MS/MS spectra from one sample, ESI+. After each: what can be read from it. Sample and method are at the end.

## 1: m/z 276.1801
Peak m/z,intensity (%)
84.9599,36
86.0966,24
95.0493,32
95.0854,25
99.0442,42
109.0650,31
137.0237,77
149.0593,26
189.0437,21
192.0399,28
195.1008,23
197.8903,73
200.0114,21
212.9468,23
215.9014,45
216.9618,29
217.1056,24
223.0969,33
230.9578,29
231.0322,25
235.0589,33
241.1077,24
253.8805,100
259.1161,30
Ion formula C13H26NO5+; adduct and structure open. This scan alone may not settle the call. Eluted at 0.7 min.

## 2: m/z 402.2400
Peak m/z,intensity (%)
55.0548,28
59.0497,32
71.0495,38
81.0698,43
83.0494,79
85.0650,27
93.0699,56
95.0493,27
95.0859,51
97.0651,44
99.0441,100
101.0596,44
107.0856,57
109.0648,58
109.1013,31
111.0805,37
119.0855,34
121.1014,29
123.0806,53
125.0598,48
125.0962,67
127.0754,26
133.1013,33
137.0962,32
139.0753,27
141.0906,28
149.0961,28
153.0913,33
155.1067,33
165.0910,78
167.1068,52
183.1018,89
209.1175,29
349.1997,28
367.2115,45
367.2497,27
Low-mass fragments fit 119.0855 C9H11+, 109.1013 C8H13+, 107.0856 C8H11+, 95.0859 C7H11+, 93.0699 C7H9+, 81.0698 C6H9+, 59.0497 C3H7O+, 55.0548 C4H7+. Eluted at 3.6 min.

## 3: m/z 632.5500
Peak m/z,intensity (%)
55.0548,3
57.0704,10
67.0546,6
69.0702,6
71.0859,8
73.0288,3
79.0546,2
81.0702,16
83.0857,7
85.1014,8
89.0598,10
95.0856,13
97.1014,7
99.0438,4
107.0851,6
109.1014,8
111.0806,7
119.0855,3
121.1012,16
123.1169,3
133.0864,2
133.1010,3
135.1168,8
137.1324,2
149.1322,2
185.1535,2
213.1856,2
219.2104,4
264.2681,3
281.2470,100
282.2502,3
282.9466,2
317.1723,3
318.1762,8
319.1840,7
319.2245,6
Low-mass fragments fit 135.1168 C10H15+, 109.1014 C8H13+, 107.0851 C8H11+, 97.1014 C7H13+, 95.0856 C7H11+, 89.0598 C4H9O2+, 85.1014 C6H13+, 83.0857 C6H11+, 81.0702 C6H9+, 71.0859 C5H11+, 69.0702 C5H9+, 67.0546 C5H7+, 57.0704 C4H9+. Eluted at 7.1 min.

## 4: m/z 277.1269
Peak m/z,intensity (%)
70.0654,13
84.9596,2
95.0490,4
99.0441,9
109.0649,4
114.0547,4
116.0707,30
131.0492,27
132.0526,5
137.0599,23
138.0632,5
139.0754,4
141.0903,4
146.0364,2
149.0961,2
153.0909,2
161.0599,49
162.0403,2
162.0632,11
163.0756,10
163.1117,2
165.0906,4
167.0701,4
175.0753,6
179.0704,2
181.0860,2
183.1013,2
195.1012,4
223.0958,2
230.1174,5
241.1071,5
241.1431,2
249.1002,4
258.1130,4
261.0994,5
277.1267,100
Low-mass fragments fit 116.0707 C5H10NO2+, 114.0547 C5H8NO2+, 70.0654 C4H8N+. Eluted at 1.7 min.

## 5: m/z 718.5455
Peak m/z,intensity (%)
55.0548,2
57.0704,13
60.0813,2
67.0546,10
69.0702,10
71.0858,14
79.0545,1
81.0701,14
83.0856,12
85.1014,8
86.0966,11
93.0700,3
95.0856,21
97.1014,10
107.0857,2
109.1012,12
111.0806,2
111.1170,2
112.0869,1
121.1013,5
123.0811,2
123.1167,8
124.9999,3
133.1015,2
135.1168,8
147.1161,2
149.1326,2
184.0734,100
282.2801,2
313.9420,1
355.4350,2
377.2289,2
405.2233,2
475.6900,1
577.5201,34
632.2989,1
Low-mass fragments fit 135.1168 C10H15+, 123.1167 C9H15+, 109.1012 C8H13+, 97.1014 C7H13+, 95.0856 C7H11+, 86.0966 C5H12N+, 85.1014 C6H13+, 83.0856 C6H11+, 81.0701 C6H9+, 71.0858 C5H11+, 69.0702 C5H9+, 67.0546 C5H7+, 57.0704 C4H9+. Eluted at 7.1 min.

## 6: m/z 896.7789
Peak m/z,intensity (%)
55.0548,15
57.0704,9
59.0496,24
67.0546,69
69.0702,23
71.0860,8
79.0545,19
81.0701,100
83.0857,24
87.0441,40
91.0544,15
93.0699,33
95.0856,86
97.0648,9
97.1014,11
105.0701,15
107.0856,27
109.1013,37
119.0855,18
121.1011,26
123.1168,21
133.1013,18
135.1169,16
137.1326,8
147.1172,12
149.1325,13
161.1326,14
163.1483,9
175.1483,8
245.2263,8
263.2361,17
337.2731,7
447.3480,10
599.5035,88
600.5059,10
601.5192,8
Low-mass fragments fit 163.1483 C12H19+, 161.1326 C12H17+, 149.1325 C11H17+, 147.1172 C11H15+, 137.1326 C10H17+, 135.1169 C10H15+, 123.1168 C9H15+, 119.0855 C9H11+, 109.1013 C8H13+, 107.0856 C8H11+, 105.0701 C8H9+, 97.1014 C7H13+, 95.0856 C7H11+, 93.0699 C7H9+, 91.0544 C7H7+, 87.0441 C4H7O2+, 83.0857 C6H11+, 81.0701 C6H9+, 79.0545 C6H7+, 71.0860 C5H11+, 69.0702 C5H9+, 67.0546 C5H7+, 59.0496 C3H7O+, 57.0704 C4H9+, 55.0548 C4H7+. Eluted at 6.9 min.

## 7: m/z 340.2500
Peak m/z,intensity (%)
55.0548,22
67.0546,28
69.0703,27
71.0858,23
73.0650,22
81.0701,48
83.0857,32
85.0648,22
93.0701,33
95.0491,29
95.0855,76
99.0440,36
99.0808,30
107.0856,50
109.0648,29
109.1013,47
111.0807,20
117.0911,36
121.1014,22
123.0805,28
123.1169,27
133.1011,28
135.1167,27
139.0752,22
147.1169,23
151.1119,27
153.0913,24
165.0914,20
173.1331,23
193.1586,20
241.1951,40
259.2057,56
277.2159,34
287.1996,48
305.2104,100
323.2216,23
Best ion formula, uncertain: C19H34NO4+. Eluted at 4.4 min.
Peak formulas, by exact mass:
  55.0548 C4H7+
  67.0546 C5H7+
  69.0703 C5H9+
  71.0858 C5H11+
  73.0650 C4H9O+
  81.0701 C6H9+
  83.0857 C6H11+
  85.0648 C5H9O+
  93.0701 C7H9+
  95.0491 C6H7O+
  95.0855 C7H11+
  99.0440 C5H7O2+
  99.0808 C6H11O+
  107.0856 C8H11+
  109.0648 C7H9O+
  109.1013 C8H13+
  111.0807 C7H11O+
  117.0911 C6H13O2+
  123.1169 C9H15+
  135.1167 C10H15+
  139.0752 C8H11O2+
  147.1169 C11H15+ loss of C8H19NO4
  151.1119 C10H15O+ loss of C9H19NO3
  153.0913 C9H13O2+ loss of C10H21NO2
  165.0914 C10H13O2+ loss of C9H21NO2
  173.1331 C13H17+ loss of C6H17NO4
  193.1586 C13H21O+ loss of C6H13NO3
  241.1951 C18H25+ loss of CH9NO4
  259.2057 C18H27O+ loss of CH7NO3
  277.2159 C18H29O2+ loss of CH5NO2
  287.1996 C19H27O2+ loss of 2 H2O + NH3
  305.2104 C19H29O3+ loss of H2O + NH3
  323.2216 C19H31O4+ loss of NH3

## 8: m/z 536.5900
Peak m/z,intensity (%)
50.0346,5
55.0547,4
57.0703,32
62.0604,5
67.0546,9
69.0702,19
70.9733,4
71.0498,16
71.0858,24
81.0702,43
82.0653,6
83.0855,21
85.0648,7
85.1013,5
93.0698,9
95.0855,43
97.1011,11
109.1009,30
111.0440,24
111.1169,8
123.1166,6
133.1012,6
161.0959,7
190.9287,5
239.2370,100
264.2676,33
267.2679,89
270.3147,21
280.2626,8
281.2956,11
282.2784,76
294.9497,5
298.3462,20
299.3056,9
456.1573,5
Low-mass fragments fit 123.1166 C9H15+, 111.1169 C8H15+, 109.1009 C8H13+, 97.1011 C7H13+, 95.0855 C7H11+, 93.0698 C7H9+, 85.1013 C6H13+, 83.0855 C6H11+, 82.0653 C5H8N+, 81.0702 C6H9+, 71.0858 C5H11+, 71.0498 C4H7O+, 69.0702 C5H9+, 67.0546 C5H7+, 62.0604 C2H8NO+, 57.0703 C4H9+. Eluted at 7.4 min.

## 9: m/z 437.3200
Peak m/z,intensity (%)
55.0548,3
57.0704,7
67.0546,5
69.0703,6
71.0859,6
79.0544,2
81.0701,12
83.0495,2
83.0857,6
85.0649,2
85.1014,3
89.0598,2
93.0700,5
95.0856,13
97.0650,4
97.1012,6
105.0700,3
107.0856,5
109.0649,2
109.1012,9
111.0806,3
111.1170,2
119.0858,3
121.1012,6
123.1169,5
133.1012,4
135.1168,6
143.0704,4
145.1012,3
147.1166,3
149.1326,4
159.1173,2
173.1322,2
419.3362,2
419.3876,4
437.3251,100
Low-mass fragments fit 173.1322 C13H17+, 159.1173 C12H15+, 149.1326 C11H17+, 147.1166 C11H15+, 145.1012 C11H13+, 135.1168 C10H15+, 123.1169 C9H15+, 119.0858 C9H11+, 111.1170 C8H15+, 109.1012 C8H13+, 107.0856 C8H11+, 105.0700 C8H9+, 97.1012 C7H13+, 95.0856 C7H11+, 93.0700 C7H9+, 89.0598 C4H9O2+, 85.1014 C6H13+, 83.0857 C6H11+, 81.0701 C6H9+, 79.0544 C6H7+, 71.0859 C5H11+, 69.0703 C5H9+, 67.0546 C5H7+, 57.0704 C4H9+, 55.0548 C4H7+. Eluted at 5.8 min.

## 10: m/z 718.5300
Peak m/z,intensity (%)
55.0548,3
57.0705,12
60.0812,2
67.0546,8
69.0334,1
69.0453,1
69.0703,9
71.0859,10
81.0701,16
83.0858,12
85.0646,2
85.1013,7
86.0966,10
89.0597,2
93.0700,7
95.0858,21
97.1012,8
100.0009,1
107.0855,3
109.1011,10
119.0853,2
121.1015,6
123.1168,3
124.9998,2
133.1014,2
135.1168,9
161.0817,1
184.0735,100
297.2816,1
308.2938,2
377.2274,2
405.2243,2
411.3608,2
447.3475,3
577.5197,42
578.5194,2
Low-mass fragments fit 135.1168 C10H15+, 109.1011 C8H13+, 97.1012 C7H13+, 95.0858 C7H11+, 93.0700 C7H9+, 86.0966 C5H12N+, 85.1013 C6H13+, 83.0858 C6H11+, 81.0701 C6H9+, 71.0859 C5H11+, 69.0703 C5H9+, 67.0546 C5H7+, 57.0705 C4H9+. Eluted at 7.2 min.

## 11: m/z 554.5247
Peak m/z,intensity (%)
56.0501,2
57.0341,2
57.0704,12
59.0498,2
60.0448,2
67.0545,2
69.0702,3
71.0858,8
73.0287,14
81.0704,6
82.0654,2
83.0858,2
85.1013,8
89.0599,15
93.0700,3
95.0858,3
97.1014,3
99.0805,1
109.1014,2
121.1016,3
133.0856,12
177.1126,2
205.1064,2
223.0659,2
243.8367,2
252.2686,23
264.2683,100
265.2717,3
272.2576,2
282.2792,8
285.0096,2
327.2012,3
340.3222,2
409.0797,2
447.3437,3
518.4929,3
Low-mass fragments fit 89.0599 C4H9O2+, 85.1013 C6H13+, 81.0704 C6H9+, 73.0287 C3H5O2+, 71.0858 C5H11+, 57.0704 C4H9+. Eluted at 7.3 min.

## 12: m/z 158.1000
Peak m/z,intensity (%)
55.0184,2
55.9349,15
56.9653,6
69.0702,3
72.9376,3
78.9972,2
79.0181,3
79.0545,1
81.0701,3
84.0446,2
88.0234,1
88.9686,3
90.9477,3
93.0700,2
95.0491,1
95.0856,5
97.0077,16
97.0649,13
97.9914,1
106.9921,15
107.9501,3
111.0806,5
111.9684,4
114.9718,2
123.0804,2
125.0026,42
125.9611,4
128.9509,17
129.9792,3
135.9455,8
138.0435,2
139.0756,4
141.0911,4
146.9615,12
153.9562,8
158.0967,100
Low-mass fragments fit 95.0856 C7H11+, 81.0701 C6H9+, 69.0702 C5H9+. Eluted at 1.5 min.

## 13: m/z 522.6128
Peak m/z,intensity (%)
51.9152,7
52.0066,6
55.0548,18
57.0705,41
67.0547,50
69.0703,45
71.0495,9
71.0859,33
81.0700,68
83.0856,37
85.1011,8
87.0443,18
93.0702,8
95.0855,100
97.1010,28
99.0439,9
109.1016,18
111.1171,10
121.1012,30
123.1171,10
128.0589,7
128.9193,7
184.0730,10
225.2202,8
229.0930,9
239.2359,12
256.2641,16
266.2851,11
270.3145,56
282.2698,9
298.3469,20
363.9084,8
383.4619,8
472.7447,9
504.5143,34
Low-mass fragments fit 123.1171 C9H15+, 111.1171 C8H15+, 109.1016 C8H13+, 97.1010 C7H13+, 95.0855 C7H11+, 93.0702 C7H9+, 87.0443 C4H7O2+, 85.1011 C6H13+, 83.0856 C6H11+, 81.0700 C6H9+, 71.0859 C5H11+, 69.0703 C5H9+, 67.0547 C5H7+, 57.0705 C4H9+, 55.0548 C4H7+. Eluted at 7.2 min.

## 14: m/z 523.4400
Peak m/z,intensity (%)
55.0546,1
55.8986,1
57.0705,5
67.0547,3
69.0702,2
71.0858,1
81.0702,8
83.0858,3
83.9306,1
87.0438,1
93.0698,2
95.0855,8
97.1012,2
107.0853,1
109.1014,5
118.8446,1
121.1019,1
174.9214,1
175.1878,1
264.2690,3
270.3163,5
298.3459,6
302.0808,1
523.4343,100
Low-mass fragments fit 109.1014 C8H13+, 107.0853 C8H11+, 97.1012 C7H13+, 95.0855 C7H11+, 93.0698 C7H9+, 87.0438 C4H7O2+, 83.0858 C6H11+, 81.0702 C6H9+, 71.0858 C5H11+, 69.0702 C5H9+, 67.0547 C5H7+, 57.0705 C4H9+, 55.0546 C4H7+. Eluted at 7.2 min.

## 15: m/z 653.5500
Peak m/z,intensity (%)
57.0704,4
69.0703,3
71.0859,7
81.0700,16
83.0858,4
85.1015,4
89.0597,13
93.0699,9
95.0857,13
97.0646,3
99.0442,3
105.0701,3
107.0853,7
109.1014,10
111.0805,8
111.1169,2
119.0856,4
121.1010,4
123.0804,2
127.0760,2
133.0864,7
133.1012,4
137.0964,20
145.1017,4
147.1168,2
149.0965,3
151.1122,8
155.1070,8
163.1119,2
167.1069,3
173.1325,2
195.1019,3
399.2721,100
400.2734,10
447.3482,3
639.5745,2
Best ion formula, uncertain: C43H73O4+. Eluted at 7.2 min.

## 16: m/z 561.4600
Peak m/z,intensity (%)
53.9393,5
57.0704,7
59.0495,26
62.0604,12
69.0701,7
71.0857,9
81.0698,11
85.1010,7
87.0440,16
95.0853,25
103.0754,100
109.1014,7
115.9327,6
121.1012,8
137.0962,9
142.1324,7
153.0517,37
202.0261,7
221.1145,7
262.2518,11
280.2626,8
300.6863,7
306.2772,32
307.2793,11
Low-mass fragments fit 109.1014 C8H13+, 95.0853 C7H11+, 87.0440 C4H7O2+, 85.1010 C6H13+, 81.0698 C6H9+, 71.0857 C5H11+, 69.0701 C5H9+, 62.0604 C2H8NO+, 59.0495 C3H7O+, 57.0704 C4H9+. Eluted at 7.4 min.

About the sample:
Species: Homo sapiens
Mass spectrometer: Q Exactive
Sample: material: nasal cavity; clinical group: healthy; extract: ethanol-water (9:1); method: C18 positive ESI, Q Exactive
Study: Amerindians UrbanizationGradient
Keywords: feces, urine, skin, urban
